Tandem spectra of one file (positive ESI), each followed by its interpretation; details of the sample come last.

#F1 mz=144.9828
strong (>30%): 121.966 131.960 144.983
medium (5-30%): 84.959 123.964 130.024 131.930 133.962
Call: Tentative composition C5H2N2NaS+. A better scan would help confirm this. Some main peaks are unassigned, so the spectrum may be mixed. tR 2.4 min.

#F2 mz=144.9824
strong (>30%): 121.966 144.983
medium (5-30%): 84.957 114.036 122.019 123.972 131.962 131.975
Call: Reads as inorganic or metal-containing ion. Confidence 0.80. tR 2.5 min.

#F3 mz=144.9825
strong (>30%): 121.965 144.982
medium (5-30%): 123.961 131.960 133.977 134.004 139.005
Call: Reads as inorganic or metal-containing ion. Confidence 0.80. tR 2.6 min.

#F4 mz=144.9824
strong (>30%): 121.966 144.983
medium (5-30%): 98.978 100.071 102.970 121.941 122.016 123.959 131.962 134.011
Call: Tentative composition C5H2N2NaS+. A better scan would help confirm this. Some main peaks are unassigned, so the spectrum may be mixed. tR 2.6 min.

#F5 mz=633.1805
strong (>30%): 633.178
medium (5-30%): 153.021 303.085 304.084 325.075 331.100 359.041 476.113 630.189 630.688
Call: Tentatively Neohesperidin, COc1ccc(C2CC(=O)c3c(O)cc(OC4OC(CO)C(O)C(O)C4OC4OC(C)C(O)C(O)C4O)cc3O2)cc1O or a related isomer (C28H34O15, [M+Na]+). A better scan would help confirm this. Confidence 0.54. tR 2.8 min.
Candidates for C28H34O15 [M+Na]+, with the chance of each: Hesperidin, COc1ccc(C2CC(=O)c3c(O)cc(OC4OC(COC5OC(C)C(O)C(O)C5O)C(O)C(O)C4O)cc3O2)cc1O: 9%; COc1ccc(C2CC(=O)c3c(O)cc(OC4OCC(O)(COC5OC(C)C(O)C(O)C5O)C(O)C4O)cc3O2)cc1O: 5%; Clematin, COc1cc(C2CC(=O)c3c(O)cc(OC4OC(COC5OC(C)C(O)C(O)C5O)C(O)C(O)C4O)cc3O2)ccc1O: 4%; Neohesperidin, COc1ccc(C2CC(=O)c3c(O)cc(OC4OC(CO)C(O)C(O)C4OC4OC(C)C(O)C(O)C4O)cc3O2)cc1O: 4%; COc1c(O)cc(C2CC(=O)c3ccc(OC4OC(COC5OC(C)C(O)C(O)C5O)C(O)C(O)C4O)cc3O2)cc1O: 4%; something else: 74%

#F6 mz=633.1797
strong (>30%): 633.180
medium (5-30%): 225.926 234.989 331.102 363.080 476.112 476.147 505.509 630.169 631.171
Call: The ion is C28H34NaO15+. A better scan would help confirm this. tR 2.8 min.

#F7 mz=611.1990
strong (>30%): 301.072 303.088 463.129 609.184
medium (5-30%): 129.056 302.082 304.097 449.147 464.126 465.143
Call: The ion is C28H35O15+. A better scan would help confirm this. tR 2.8 min.

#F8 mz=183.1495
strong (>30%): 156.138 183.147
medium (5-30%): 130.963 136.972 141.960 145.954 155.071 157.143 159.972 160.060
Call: C10H19N2O+; most likely C10H18N2O as [M+H]+. No structure assigned. A better scan would help confirm this. Confidence 0.92. tR 3.0 min.
Fragment ions: m/z 183.147 C10H19N2O+ precursor; m/z 156.138 C9H18NO+

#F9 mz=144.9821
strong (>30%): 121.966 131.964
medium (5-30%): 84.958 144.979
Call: Reads as inorganic or metal-containing ion. Confidence 0.80. tR 3.0 min.

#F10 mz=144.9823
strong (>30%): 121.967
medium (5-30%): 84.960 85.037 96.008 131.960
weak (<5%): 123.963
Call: Reads as inorganic or metal-containing ion. Confidence 0.80. tR 3.0 min.

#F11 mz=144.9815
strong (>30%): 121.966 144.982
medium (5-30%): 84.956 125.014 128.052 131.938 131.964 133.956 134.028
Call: Tentative composition C2H7ClO3P+. A better scan would help confirm this. Some main peaks are unassigned, so the spectrum may be mixed. tR 3.1 min.

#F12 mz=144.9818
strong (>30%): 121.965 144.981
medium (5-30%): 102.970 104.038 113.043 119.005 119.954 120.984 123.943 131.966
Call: Tentative composition C5H2N2NaS+. A better scan would help confirm this. Some main peaks are unassigned, so the spectrum may be mixed. tR 3.2 min.

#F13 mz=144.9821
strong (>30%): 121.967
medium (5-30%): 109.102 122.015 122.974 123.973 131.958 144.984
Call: Tentative composition C5H2N2NaS+. Some main peaks are unassigned, so the spectrum may be mixed. tR 3.2 min.

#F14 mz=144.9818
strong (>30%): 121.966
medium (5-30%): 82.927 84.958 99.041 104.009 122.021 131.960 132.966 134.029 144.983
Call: Reads as inorganic or metal-containing ion. Confidence 0.80. tR 3.3 min.

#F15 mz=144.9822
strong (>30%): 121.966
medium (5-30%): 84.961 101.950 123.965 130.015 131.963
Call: Reads as inorganic or metal-containing ion. Confidence 0.80. tR 3.4 min.

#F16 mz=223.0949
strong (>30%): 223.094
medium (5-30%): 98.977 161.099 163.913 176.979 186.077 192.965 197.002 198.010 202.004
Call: The ion is C10H16NaO4+. Another ion of the same compound would help confirm this. tR 4.6 min.

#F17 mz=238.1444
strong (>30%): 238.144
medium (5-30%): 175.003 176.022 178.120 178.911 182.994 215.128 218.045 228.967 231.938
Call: The ion is C13H20NO3+. A better scan would help confirm this. tR 4.7 min.

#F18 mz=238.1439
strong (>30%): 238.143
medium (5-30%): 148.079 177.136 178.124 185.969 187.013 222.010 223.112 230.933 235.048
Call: Tentative composition C13H20NO3+. tR 4.7 min.

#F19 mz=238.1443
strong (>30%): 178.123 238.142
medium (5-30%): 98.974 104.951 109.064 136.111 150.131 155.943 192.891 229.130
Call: The ion is C13H20NO3+. A better scan would help confirm this. tR 4.8 min.

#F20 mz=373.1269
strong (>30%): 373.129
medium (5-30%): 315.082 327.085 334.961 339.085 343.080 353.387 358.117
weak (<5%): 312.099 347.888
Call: The ion is C20H21O7+. A better scan would help confirm this. tR 4.9 min.

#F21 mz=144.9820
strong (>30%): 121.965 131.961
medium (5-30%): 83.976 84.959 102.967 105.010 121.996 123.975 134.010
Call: Reads as inorganic or metal-containing ion. Confidence 0.80. tR 5.1 min.

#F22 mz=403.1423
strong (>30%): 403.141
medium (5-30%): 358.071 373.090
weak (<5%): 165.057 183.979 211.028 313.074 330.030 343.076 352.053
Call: The ion is C21H23O8+. A better scan would help confirm this. tR 5.2 min.

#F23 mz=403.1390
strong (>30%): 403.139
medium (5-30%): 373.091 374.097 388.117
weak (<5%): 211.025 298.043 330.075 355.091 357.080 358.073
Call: Tentatively Nobiletin, COc1ccc(-c2cc(=O)c3c(OC)c(OC)c(OC)c(OC)c3o2)cc1OC or a related isomer (C21H22O8, [M+H]+). Class: Flavonoids. Confidence 0.56. tR 5.2 min.
Fragment ions: m/z 403.139 C21H23O8+ precursor; m/z 373.091 C19H17O8+
Candidates for C21H22O8 [M+H]+, with the chance of each: Nobiletin, COc1ccc(-c2cc(=O)c3c(OC)c(OC)c(OC)c(OC)c3o2)cc1OC: 26%; COc1ccc(OC)c(-c2cc(=O)c3c(OC)c(OC)c(OC)c(OC)c3o2)c1: 5%; something else: 69%

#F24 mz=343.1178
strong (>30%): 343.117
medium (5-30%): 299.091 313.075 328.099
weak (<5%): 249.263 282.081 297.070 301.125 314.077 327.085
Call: C19H19O6+; most likely C19H18O6 as [M+H]+. No structure assigned. tR 5.3 min.

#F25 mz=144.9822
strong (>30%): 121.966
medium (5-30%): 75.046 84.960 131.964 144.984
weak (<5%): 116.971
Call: Reads as inorganic or metal-containing ion. Confidence 0.80. tR 5.5 min.

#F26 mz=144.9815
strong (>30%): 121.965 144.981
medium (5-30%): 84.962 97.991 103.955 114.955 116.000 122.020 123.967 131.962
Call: Reads as inorganic or metal-containing ion. Confidence 0.80. tR 5.5 min.

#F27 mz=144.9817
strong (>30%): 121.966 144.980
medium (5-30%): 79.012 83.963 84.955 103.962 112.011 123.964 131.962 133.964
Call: Reads as inorganic or metal-containing ion. Confidence 0.80. tR 5.5 min.

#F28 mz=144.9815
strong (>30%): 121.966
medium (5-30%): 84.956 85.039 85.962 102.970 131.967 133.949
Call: Reads as inorganic or metal-containing ion. A better scan would help confirm this. Confidence 0.72. tR 5.6 min.

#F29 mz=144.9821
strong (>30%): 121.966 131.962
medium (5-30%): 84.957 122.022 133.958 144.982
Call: Reads as inorganic or metal-containing ion. Confidence 0.80. tR 5.7 min.

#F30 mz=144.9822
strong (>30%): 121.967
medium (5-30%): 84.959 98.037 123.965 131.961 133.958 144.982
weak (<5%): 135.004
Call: Reads as inorganic or metal-containing ion. Confidence 0.80. tR 5.8 min.

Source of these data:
Sample origin: Citrus sinensis
Acquired on: maXis 4G
This injection: strain: Valencia orange; extract: ethanol; material: leaf
Dataset: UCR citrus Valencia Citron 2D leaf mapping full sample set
